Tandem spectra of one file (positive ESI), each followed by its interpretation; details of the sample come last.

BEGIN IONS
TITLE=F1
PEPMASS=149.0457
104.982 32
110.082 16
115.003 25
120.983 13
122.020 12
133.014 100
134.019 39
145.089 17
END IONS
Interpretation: Ion formula probably C6H13S2+. (p = 0.71). Retention 3.1 min.
Peaks:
- 133.014: C5H9S2+ (CH4 lost)
- 104.982: C3H5S2+ (C3H8 lost)

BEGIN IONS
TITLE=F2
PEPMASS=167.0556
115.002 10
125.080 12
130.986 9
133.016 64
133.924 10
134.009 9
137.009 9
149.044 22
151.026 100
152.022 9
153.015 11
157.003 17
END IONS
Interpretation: Ion formula probably C5H11O6+. A better scan would help confirm this. Much of the strong signal is not assigned to this ion. Retention 3.1 min.

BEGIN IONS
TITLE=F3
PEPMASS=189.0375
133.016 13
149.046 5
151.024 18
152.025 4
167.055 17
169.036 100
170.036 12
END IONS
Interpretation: Ion formula probably C5H10NaO6+. Another ion of the same compound would help confirm this. Much of the strong signal is not assigned to this ion. Retention 3.1 min.

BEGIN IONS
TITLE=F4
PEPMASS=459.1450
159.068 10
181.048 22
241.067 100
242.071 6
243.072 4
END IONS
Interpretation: The ion is C18H28NaO12+. Retention 3.2 min.

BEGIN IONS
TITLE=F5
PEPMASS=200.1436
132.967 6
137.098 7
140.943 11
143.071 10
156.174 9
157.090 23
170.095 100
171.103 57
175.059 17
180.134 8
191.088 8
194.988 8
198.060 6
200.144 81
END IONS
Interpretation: The ion is C14H18N+. A better scan would help confirm this. Retention 3.4 min.

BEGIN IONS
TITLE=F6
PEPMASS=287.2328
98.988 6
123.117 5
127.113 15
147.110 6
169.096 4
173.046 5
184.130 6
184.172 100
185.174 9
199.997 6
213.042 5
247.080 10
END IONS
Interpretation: The ion is C15H31N2O3+. A better scan would help confirm this. Much of the strong signal is not assigned to this ion. Retention 3.5 min.

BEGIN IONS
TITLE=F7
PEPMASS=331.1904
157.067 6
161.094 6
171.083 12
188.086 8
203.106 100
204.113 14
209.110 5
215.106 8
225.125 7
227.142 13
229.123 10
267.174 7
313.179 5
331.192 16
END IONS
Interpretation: Likely formula C20H26O4 ([M+H]+, ion C20H27O4+). (p = 0.81). Retention 4.6 min.
Peaks:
- 331.192: C20H27O4+ (precursor)
- 267.174: C19H23O+ (CH2O2 + H2O lost)
- 229.123: C15H17O2+
- 203.106: C13H15O2+

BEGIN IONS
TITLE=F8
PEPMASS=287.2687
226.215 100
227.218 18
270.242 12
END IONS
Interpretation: Ion formula probably C16H35N2O2+. A better scan would help confirm this. Retention 4.7 min.

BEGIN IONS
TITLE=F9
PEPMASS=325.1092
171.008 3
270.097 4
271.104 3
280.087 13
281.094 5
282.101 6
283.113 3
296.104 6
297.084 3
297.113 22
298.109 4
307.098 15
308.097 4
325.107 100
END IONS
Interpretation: Precursor loses H2O to 307.098, CO to 297.113, CH3NO to 280.087. Retention 4.8 min.

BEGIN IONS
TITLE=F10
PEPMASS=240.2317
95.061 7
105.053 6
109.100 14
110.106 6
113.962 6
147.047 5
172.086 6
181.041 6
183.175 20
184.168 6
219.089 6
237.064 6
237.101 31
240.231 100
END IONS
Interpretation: Precursor loses C4H8 to 184.168. Retention 4.8 min.

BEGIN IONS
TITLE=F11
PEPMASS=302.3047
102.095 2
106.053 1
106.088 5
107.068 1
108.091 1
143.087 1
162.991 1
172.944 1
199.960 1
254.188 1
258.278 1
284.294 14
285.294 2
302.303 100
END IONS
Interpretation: Precursor loses H2O to 284.294. Retention 5.5 min.

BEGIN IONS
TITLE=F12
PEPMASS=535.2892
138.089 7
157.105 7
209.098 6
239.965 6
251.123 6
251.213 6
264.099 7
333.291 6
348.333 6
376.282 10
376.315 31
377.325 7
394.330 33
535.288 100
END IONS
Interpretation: Ion formula probably C27H44NaO9+. A better scan would help confirm this. Retention 5.6 min.

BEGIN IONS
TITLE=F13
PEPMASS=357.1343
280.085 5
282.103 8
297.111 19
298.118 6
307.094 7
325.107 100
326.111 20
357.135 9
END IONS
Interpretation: Ion formula probably C20H21O6+. A better scan would help confirm this. (p = 0.71). Retention 5.6 min.
Peaks:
- 357.135: C20H21O6+ (precursor)
- 325.107: C19H17O5+ (CH4O lost)
- 297.111: C18H17O4+ (C2H4O2 lost)

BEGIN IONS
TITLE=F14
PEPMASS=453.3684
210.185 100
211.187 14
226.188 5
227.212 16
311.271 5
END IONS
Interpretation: Ion formula probably C26H49N2O4+. A better scan would help confirm this. (p = 0.83). Retention 5.7 min.
Peaks:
- 227.212: C13H27N2O+
- 210.185: C13H24NO+

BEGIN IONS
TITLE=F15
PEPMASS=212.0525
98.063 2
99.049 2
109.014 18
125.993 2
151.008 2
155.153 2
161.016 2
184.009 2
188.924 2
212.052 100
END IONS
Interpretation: The ion is C13H10NS+. A better scan would help confirm this. Retention 5.9 min.

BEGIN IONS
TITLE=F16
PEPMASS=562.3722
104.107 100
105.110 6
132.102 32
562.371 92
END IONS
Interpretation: Tentatively LDGCC 22:6, CCC=CCC=CCC=CCC=CCC=CCC=CCCC(=O)OCC(O)COC(OCC[N+](C)(C)C)C(=O)[O-] or a related isomer (C32H51NO7, [M+H]+). A better scan would help confirm this. (p = 0.61). Retention 6.0 min.
Peaks:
- 562.371: C32H52NO7+ (precursor)
- 132.102: C6H14NO2+
- 104.107: C5H14NO+
Structure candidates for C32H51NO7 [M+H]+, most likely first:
- LDGCC 22:6, CCC=CCC=CCC=CCC=CCC=CCC=CCCC(=O)OCC(O)COC(OCC[N+](C)(C)C)C(=O)[O-] 0.61
- not listed 0.39

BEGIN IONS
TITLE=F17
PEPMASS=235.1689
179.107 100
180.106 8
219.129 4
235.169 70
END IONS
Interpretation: [M+H]+ of C15H22O2, probably 3,5-Ditert-butyl-4-hydroxybenzaldehyde, CC(C)(C)c1cc(C=O)cc(C(C)(C)C)c1O. A better scan would help confirm this. (p = 0.85). Retention 6.0 min.
Peaks:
- 235.169: C15H23O2+ (precursor)
- 179.107: C11H15O2+ (piece *c1cc(C=O)cc(C(C)(C)C)c1O)
Structure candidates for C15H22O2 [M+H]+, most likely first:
- 3,5-Ditert-butyl-4-hydroxybenzaldehyde, CC(C)(C)c1cc(C=O)cc(C(C)(C)C)c1O 0.85
- 3,5-Di-tert-butylsalicylaldehyde, CC(C)(C)c1cc(C=O)c(O)c(C(C)(C)C)c1 0.04
- not listed 0.11

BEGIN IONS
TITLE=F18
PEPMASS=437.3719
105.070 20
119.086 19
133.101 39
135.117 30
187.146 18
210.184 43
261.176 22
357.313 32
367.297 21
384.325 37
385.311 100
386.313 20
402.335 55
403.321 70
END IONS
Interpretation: Precursor loses H2O + NH3 to 402.335. By mass alone: 135.117 C10H15+, 133.101 C10H13+, 105.070 C8H9+. Retention 6.1 min.

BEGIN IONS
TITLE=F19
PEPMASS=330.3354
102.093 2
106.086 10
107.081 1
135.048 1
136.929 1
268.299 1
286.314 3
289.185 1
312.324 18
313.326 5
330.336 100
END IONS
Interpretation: The ion is C20H44NO2+. Retention 6.1 min.

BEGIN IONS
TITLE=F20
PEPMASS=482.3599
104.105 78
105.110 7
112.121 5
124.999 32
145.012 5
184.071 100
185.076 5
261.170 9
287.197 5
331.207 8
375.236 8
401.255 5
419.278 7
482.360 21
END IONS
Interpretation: The ion is C24H53NO6P+. A better scan would help confirm this. Much of the strong signal is not assigned to this ion. Retention 6.1 min.

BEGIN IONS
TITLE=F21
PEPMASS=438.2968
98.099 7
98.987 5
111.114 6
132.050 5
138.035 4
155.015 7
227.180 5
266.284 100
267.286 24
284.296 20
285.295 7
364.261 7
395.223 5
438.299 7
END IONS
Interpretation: Ion formula probably C21H45NO6P+. A better scan would help confirm this. (p = 0.73). Retention 6.2 min.
Peaks:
- 438.299: C21H45NO6P+ (precursor)
- 364.261: C18H39NO4P+ (C3H6O2 lost)
- 284.296: C18H38NO+
- 266.284: C18H36N+
- 227.180: C17H23+

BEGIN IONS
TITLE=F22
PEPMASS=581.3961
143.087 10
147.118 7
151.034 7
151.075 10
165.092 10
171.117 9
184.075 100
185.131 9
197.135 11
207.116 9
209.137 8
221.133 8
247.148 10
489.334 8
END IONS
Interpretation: By mass alone: 171.117 C13H15+, 165.092 C10H13O2+. Retention 6.5 min.

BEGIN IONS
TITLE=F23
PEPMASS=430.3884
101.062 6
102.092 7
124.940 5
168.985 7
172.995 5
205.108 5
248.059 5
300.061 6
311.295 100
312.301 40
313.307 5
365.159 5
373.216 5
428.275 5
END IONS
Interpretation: Tentatively bis(2-hydroxyethyl)-methyl-(2-octadecanoyloxyethyl)azanium, CCCCCCCCCCCCCCCCCC(=O)OCC[N+](C)(CCO)CCO or a related isomer (C25H52NO4, [M]+). (p = 0.59). Retention 6.9 min.
Peaks:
- 311.295: C20H39O2+
Structure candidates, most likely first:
- bis(2-hydroxyethyl)-methyl-(2-octadecanoyloxyethyl)azanium, CCCCCCCCCCCCCCCCCC(=O)OCC[N+](C)(CCO)CCO as [M]+ 0.59
- 2-(2-prop-2-enoxyethoxy)ethyl octadecanoate, C=CCOCCOCCOC(=O)CCCCCCCCCCCCCCCCC as [M+NH4]+ 0.04
- 2-[2-[2-(methylamino)ethoxy]ethoxy]ethyl octadecanoate, CCCCCCCCCCCCCCCCCC(=O)OCCOCCOCCNC as [M+H]+ 0.03
- not listed 0.34

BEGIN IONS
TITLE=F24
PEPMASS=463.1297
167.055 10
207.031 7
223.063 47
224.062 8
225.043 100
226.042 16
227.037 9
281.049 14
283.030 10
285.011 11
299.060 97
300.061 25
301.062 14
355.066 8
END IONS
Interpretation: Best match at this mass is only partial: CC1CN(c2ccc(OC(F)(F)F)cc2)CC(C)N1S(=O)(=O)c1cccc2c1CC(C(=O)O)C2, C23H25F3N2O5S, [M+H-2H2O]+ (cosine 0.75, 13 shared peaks). Retention 7.1 min.

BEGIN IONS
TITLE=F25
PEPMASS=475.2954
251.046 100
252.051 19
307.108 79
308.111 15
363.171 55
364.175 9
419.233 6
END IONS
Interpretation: Ion formula probably C28H44O4P+. A better scan would help confirm this. Retention 7.1 min.

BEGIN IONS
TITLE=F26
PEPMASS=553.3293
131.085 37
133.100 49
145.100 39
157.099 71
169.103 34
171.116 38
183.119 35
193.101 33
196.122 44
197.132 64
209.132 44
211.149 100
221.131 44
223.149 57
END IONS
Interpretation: By mass alone: 131.085 C10H11+. Retention 7.3 min.

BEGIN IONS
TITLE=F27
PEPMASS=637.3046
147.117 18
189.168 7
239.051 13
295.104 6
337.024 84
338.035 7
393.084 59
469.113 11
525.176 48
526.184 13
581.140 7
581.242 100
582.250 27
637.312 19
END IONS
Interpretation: Ion formula probably C33H51O8P2+. (p = 0.58). Retention 7.5 min.
Peaks:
- 582.250: C29H44O8P2+•
- 581.242: C29H43O8P2+ (C4H8 lost)
- 337.024: C11H15O8P2+
- 147.117: C11H15+
Structure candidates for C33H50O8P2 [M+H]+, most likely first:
- CC(C)(C)c1ccc(OP2(=O)OCC3(CO2)COP(=O)(Oc2ccc(C(C)(C)C)cc2C(C)(C)C)OC3)c(C(C)(C)C)c1 0.47
- not listed 0.53

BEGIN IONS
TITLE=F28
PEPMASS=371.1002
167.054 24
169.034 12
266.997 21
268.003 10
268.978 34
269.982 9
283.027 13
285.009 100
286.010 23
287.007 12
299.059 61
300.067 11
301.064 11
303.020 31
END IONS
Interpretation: Reads as siloxane background ion. (p = 0.95). Retention 7.7 min.

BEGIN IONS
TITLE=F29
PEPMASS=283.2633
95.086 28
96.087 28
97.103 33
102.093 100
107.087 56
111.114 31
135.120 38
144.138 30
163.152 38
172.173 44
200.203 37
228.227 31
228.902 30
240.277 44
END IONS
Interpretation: Ion formula probably C18H35O2+. Much of the strong signal is not assigned to this ion. Retention 7.8 min.

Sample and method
Species named by the depositors: Coral
MS platform: Q Exactive
Study: Coral Organelles
Accession: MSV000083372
